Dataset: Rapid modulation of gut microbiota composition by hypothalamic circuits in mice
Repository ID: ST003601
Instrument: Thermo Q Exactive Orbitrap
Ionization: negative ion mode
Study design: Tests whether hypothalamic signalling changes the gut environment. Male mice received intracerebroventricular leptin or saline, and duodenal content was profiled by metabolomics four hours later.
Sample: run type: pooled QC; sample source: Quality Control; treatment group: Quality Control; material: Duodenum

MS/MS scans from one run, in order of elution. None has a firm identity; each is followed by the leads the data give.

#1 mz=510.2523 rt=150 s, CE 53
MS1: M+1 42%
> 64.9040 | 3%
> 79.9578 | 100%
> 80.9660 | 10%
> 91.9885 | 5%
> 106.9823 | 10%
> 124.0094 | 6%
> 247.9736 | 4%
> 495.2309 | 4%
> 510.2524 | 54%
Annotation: Best ion formula, uncertain: C26H40NO7S-. (p = 0.68).
Assigned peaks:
- m/z 80.9660 HO3S-
- m/z 510.2524 C26H40NO7S- (precursor)

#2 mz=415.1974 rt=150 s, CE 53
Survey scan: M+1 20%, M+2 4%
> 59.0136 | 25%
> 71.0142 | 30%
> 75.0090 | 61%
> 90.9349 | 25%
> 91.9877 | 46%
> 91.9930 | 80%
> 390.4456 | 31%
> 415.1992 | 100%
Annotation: Best ion formula, uncertain: C20H31O9-. A better scan would help confirm this.

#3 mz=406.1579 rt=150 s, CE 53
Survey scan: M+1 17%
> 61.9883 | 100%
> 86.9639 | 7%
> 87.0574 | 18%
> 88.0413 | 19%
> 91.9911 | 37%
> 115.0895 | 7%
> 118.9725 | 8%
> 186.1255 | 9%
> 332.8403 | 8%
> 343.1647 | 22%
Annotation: Candidate ion formulas, none certain: C24H25NO3P- 0.10.

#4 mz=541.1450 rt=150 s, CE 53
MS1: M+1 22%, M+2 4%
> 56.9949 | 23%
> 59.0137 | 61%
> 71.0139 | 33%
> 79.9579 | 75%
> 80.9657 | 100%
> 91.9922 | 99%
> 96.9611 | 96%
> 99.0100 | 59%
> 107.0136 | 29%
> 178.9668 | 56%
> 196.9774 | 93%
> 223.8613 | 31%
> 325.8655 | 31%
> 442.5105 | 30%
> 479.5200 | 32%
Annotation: Unknown.

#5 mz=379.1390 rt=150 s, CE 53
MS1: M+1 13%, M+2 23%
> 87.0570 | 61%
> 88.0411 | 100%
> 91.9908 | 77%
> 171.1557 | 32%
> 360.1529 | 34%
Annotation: [M+Cl]- of C14H24N4O6; a weak lead is CC(=O)NC(C)C(=O)NC(C)C(=O)NC(C)C(=O)NC(C)C(=O)O or something close to it. This ion alone may not settle the call. (p = 0.62).
Assigned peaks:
- m/z 87.0570 C3H7N2O-
- m/z 88.0411 C3H6NO2-
- m/z 91.9908 C2H3ClNO-

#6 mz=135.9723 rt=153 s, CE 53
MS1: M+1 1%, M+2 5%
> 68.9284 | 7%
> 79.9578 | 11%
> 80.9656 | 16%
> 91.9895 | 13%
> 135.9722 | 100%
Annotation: Reads as inorganic or metal-containing ion. (p = 0.80)

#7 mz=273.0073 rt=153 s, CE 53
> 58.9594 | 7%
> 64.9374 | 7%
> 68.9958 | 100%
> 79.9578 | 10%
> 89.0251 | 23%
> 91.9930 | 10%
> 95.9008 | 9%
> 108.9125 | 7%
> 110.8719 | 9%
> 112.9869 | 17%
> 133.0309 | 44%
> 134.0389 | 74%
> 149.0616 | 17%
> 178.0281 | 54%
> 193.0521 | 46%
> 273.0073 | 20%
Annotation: Ion C10H9O7S-, likely [M-H]- of C10H10O7S; structure open. The spectrum may be mixed.

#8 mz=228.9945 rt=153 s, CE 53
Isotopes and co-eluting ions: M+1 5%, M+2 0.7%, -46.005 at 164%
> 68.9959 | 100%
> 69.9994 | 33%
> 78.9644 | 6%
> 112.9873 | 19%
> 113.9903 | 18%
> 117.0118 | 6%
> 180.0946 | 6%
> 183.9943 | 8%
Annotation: Ion formula C4H3F6O4-; adduct and structure open. A better scan would help confirm this. (p = 0.97).
Assigned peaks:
- m/z 68.9959 CF3- (C3H3F3O4 lost)

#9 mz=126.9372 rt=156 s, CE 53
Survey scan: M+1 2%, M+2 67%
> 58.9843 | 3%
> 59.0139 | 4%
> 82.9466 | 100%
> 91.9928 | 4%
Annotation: Reads as inorganic or metal-containing ion. A better scan would help confirm this. (p = 0.78)

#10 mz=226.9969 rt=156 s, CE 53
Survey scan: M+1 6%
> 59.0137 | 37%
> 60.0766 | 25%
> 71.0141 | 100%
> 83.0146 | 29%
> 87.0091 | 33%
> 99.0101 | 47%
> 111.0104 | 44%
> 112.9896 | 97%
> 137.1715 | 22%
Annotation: Not annotated.

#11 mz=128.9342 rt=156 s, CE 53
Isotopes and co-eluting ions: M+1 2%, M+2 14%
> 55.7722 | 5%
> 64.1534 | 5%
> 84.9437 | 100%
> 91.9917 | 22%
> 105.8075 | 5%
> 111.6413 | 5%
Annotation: Reads as inorganic or metal-containing ion. A better scan would help confirm this. (p = 0.78)

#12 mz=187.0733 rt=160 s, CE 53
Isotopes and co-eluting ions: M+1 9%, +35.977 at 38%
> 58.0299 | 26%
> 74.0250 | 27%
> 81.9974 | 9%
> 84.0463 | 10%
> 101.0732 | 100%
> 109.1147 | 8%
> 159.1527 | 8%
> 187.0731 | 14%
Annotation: Mass differences fit C3H2O3 to 101.0732, C5H7NO3 to 58.0299.

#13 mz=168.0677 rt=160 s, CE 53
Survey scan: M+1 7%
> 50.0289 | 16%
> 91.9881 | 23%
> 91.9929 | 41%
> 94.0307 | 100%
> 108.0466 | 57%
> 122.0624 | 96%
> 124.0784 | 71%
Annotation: Mass differences fit CO2 to 124.0784, CH2O2 to 122.0624, C2H4O2 to 108.0466.

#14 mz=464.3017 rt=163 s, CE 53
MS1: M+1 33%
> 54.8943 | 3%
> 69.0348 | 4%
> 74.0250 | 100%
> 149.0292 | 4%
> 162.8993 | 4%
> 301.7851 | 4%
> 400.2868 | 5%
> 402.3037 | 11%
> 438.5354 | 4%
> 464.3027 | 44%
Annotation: [M-H]- of C26H43NO6; probably glycocholic acid, CC(CCC(=O)NCC(=O)O)C1CCC2C3C(O)CC4CC(O)CCC4(C)C3CC(O)C12C or a near isomer. (p = 0.84).
Assigned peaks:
- m/z 74.0250 C2H4NO2-
- m/z 400.2868 C25H38NO3- (CH2O2 + H2O lost)
- m/z 464.3027 C26H42NO6- (precursor)
Chance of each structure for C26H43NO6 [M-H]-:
- glycohyocholic acid, CC(CCC(=O)NCC(=O)O)C1CCC2C3C(O)C(O)C4CC(O)CCC4(C)C3CCC12C: 16%
- glycocholic acid, CC(CCC(=O)NCC(=O)O)C1CCC2C3C(O)CC4CC(O)CCC4(C)C3CC(O)C12C: 15%
- CC(CCC(=O)NCC(=O)O)C1CCC2C3(O)CCC4CC(O)CCC4(C)C3CC(O)C12C: 3%
- something else: 66%

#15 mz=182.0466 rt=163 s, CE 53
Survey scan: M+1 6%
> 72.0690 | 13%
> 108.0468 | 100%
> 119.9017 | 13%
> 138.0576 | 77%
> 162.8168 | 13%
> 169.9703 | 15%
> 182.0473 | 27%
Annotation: Mass differences fit CO2 to 138.0576, C2H2O3 to 108.0468.
